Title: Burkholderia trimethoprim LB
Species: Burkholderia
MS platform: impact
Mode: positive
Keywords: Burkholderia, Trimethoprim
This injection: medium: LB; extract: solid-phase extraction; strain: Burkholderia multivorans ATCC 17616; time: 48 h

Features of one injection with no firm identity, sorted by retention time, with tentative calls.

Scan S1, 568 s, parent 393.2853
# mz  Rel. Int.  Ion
209.128  0.085  C11H17N2O2+
275.176  0.053
292.203  0.150  C18H28O3+•
293.187  0.089
302.185  0.174
303.195  0.027
376.259  1.000  C21H34N3O3+
377.262  0.247
-> Tentatively CC(C)(C)C(=O)Nc1cc(NC(=O)C(C)(C)C)cc(NC(=O)C(C)(C)C)c1 (C21H33N3O3, [M+NH4]+). Estimated probability 0.67.
Ranked candidates for C21H33N3O3 [M+NH4]+: CC(C)(C)C(=O)Nc1cc(NC(=O)C(C)(C)C)cc(NC(=O)C(C)(C)C)c1 (67%) | N-[3,5-bis(2-methylbutanoylamino)phenyl]-2-methylbutanamide, CCC(C)C(=O)Nc1cc(NC(=O)C(C)CC)cc(NC(=O)C(C)CC)c1 (5%) | something else (28%)

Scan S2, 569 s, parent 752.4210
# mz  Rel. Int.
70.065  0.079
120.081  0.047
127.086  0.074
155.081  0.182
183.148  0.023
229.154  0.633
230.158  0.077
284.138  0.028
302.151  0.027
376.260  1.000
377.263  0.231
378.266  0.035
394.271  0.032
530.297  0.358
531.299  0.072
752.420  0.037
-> Small ions: 155.081 C7H11N2O2+, 127.086 C6H11N2O+, 70.065 C4H8N+. Formula: undetermined. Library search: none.

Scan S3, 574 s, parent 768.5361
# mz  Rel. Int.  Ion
376.259  0.508  C21H34N3O3+
377.262  0.115
393.285  0.181  C21H37N4O3+
394.287  0.050
395.232  0.035
398.240  1.000
582.858  0.031
-> Ion formula probably C42H70N7O6+. This ion alone may not settle the call. Estimated probability 0.68.

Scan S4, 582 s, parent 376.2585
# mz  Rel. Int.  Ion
125.070  0.034  C6H9N2O+
126.054  0.044  C6H8NO2+
191.118  0.021  C11H15N2O+
208.144  0.042  C11H18N3O+
209.128  0.165  C11H17N2O2+
218.130  0.064  C14H18O2+•
275.176  0.077
292.201  0.177  C16H26N3O2+ (*Nc1cc(NC(=O)C(C)(C)C)cc(NC(=O)C(C)(C)C)c1)
293.188  0.081  C19H23N3+•
302.186  0.134
303.189  0.036
376.259  1.000  C21H34N3O3+ precursor
-> [M+H]+ of C21H33N3O3, probably CC(C)(C)C(=O)Nc1cc(NC(=O)C(C)(C)C)cc(NC(=O)C(C)(C)C)c1. Estimated probability 0.71.
Ranked candidates for C21H33N3O3 [M+H]+: CC(C)(C)C(=O)Nc1cc(NC(=O)C(C)(C)C)cc(NC(=O)C(C)(C)C)c1 (71%) | something else (29%)

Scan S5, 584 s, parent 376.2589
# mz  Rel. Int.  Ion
125.070  0.027  C6H9N2O+
208.144  0.038  C11H18N3O+
209.129  0.166
218.129  0.081  C12H16N3O+
275.174  0.084  C16H23N2O2+ (*c1cc(NC(=O)C(C)(C)C)cc(NC(=O)C(C)(C)C)c1)
292.203  0.167  C18H28O3+•
293.186  0.065  C16H25N2O3+
302.186  0.147  C17H24N3O2+
376.259  1.000  C21H34N3O3+ precursor
-> [M+H]+ of C21H33N3O3, probably CC(C)(C)C(=O)Nc1cc(NC(=O)C(C)(C)C)cc(NC(=O)C(C)(C)C)c1. Estimated probability 0.70.
Ranked candidates for C21H33N3O3 [M+H]+: CC(C)(C)C(=O)Nc1cc(NC(=O)C(C)(C)C)cc(NC(=O)C(C)(C)C)c1 (70%) | something else (30%)

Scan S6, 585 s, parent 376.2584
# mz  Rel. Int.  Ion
208.147  0.064
209.128  0.180  C11H17N2O2+
218.129  0.065  C12H16N3O+
275.176  0.104
292.203  0.168  C18H28O3+•
302.185  0.170  C17H24N3O2+
303.190  0.055
376.260  1.000  C21H34N3O3+ precursor
-> Tentatively CC(C)(C)C(=O)Nc1cc(NC(=O)C(C)(C)C)cc(NC(=O)C(C)(C)C)c1 (C21H33N3O3, [M+H]+). Likely class: Benzene and substituted derivatives. Estimated probability 0.69.
Ranked candidates for C21H33N3O3 [M+H]+: CC(C)(C)C(=O)Nc1cc(NC(=O)C(C)(C)C)cc(NC(=O)C(C)(C)C)c1 (69%) | something else (31%)

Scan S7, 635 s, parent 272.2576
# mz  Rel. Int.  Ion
69.070  0.029
83.085  0.064  C6H11+
97.101  0.024
226.252  1.000  C15H32N+
227.256  0.187
272.258  0.314  C16H34NO2+ precursor
-> Tentatively 2-aminohexadecanoic acid, CCCCCCCCCCCCCCC(N)C(=O)O or a related isomer (C16H33NO2, [M+H]+). Estimated probability 0.53.
Ranked candidates for C16H33NO2 [M+H]+: 2-aminohexadecanoic acid, CCCCCCCCCCCCCCC(N)C(=O)O (53%) | something else (47%)

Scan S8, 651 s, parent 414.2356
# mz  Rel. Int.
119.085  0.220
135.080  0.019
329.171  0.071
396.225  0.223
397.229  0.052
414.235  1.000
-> Mass differences fit H2O to 396.225. Small ions: 135.080 C9H11O+. Formula: undetermined. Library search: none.

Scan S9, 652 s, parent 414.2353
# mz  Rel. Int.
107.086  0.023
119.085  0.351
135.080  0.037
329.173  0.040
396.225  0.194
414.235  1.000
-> Mass differences fit H2O to 396.225. Small ions: 135.080 C9H11O+, 119.085 C9H11+. Formula candidates: C21H33N3NaO4+ 0.17. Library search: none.

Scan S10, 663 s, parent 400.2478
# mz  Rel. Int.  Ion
81.070  0.075  C6H9+
85.065  0.041  C5H9O+
106.064  0.061  C7H8N+
134.060  0.124  C8H8NO+
150.055  1.000  C8H8NO2+
151.059  0.076
190.089  0.076
364.228  0.289
382.238  0.434
383.242  0.106
400.249  0.114  C24H34NO4+ precursor
-> Ion C24H34NO4+, likely [M+H]+ of C24H33NO4; structure open. Estimated probability 0.88.
Ranked candidates for C24H33NO4 [M+H]+: CC(=CCCC(C)=CCc1cc(C(=O)O)ccc1N)CCC=C(C)CCC(=O)O (in silico) (17%) | something else (83%)

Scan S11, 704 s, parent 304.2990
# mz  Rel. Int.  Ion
91.054  0.704  C7H7+
92.057  0.061
212.237  0.208  C14H30N+
213.242  0.037
304.300  1.000  C21H38N+ precursor
-> Tentatively Benzododecinium, CCCCCCCCCCCC[N+](C)(C)Cc1ccccc1 or a related isomer (C21H38N, [M]+). Likely class: Benzene and substituted derivatives. Estimated probability 0.64.
Ranked candidates for C21H38N [M]+: Benzododecinium, CCCCCCCCCCCC[N+](C)(C)Cc1ccccc1 (64%) | something else (36%)

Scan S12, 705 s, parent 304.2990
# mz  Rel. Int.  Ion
91.054  0.680  C7H7+
92.057  0.060
212.238  0.185  C14H30N+
213.241  0.029
304.299  1.000  C21H38N+ precursor
-> Tentatively Benzododecinium, CCCCCCCCCCCC[N+](C)(C)Cc1ccccc1 or a related isomer (C21H38N, [M]+). Estimated probability 0.64.
Ranked candidates for C21H38N [M]+: Benzododecinium, CCCCCCCCCCCC[N+](C)(C)Cc1ccccc1 (64%) | something else (36%)

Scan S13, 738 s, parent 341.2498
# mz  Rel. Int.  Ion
81.069  0.254  C6H9+
95.085  0.271  C7H11+
101.041  0.049  C5H9S+
109.101  0.128  C8H13+
293.246  0.066  C19H33O2+
341.251  1.000  C20H37O2S+ precursor
-> Ion formula probably C20H37O2S+. Estimated probability 0.66.

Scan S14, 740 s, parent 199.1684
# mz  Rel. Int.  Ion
70.065  0.026
73.028  1.000  C3H5O2+
74.031  0.031
81.069  0.046  C6H9+
83.085  0.033
95.085  0.037
97.101  0.029
197.128  0.134
199.170  0.269  C12H23O2+ precursor
-> Probably FA 12:1, C12H22O2, as [M+H]+. Estimated probability 0.85.

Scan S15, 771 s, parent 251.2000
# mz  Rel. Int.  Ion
79.053  0.100  C6H7+
81.069  0.226  C6H9+
83.085  0.176  C6H11+
91.054  0.081  C7H7+
93.069  0.279  C7H9+
95.085  0.580  C7H11+
97.100  0.134  C7H13+
105.070  0.068  C8H9+
107.085  0.475  C8H11+
109.101  0.479  C8H13+
119.085  0.155  C9H11+
121.101  0.509  C9H13+
123.116  0.246  C9H15+
133.101  0.095  C10H13+
135.116  0.761  C10H15+
136.121  0.097
137.132  0.231  C10H17+
139.075  0.068  C8H11O2+
145.101  0.203
149.132  0.396  C11H17+
151.147  0.560  C11H19+
152.150  0.066
159.115  0.066
163.111  0.507  C11H15O+
164.115  0.079
167.107  0.075  C10H15O2+
177.127  0.078  C12H17O+
181.122  0.134  C11H17O2+
189.162  0.061
191.180  0.316  C14H23+
195.137  0.155  C12H19O2+
205.194  0.441  C15H25+
206.197  0.093
233.189  0.559  C16H25O+
234.193  0.097
251.200  1.000  C16H27O2+ precursor
-> Ion C16H27O2+, likely [M+H]+ of C16H26O2; structure open. Estimated probability 0.82.
Ranked candidates for C16H26O2 [M+H]+: 3,7,10,11-tetramethyldodeca-2,4,10-trienoic acid, CC(C=CCC(C)CCC(C)=C(C)C)=CC(=O)O (9%) | 3,7,11-trimethyltrideca-2,4,10-trienoic acid, CCC(C)=CCCC(C)CC=CC(C)=CC(=O)O (7%) | Sclareolide, CC1(C)CCCC2(C)C1CCC1(C)OC(=O)CC12 (4%) | something else (80%)

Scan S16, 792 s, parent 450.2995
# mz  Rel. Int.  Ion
79.054  0.034
81.069  0.094  C6H9+
93.069  0.085  C7H9+
95.085  0.079  C7H11+
105.070  0.081  C8H9+
106.065  0.364  C7H8N+
107.085  0.072  C8H11+
109.065  0.036
109.100  0.035
118.064  0.058  C8H8N+
119.085  0.069  C9H11+
121.101  0.093  C9H13+
123.081  0.049  C8H11O+
133.100  0.066
134.060  1.000  C8H8NO+
135.063  0.107
135.116  0.045  C10H15+
146.059  0.032
146.096  0.097  C10H12N+
147.117  0.100  C11H15+
148.076  0.058  C9H10NO+
149.132  0.033
150.055  0.732  C8H8NO2+
151.058  0.048
158.096  0.055  C11H12N+
159.116  0.047  C12H15+
160.113  0.070  C11H14N+
174.092  0.070
188.108  0.061
190.086  0.043  C11H12NO2+
200.107  0.045  C13H14NO+
242.154  0.050
256.170  0.058  C17H22NO+
432.290  0.472
433.293  0.138
450.300  0.591  C29H40NO3+ precursor
-> Ion formula probably C29H40NO3+. Estimated probability 0.70.
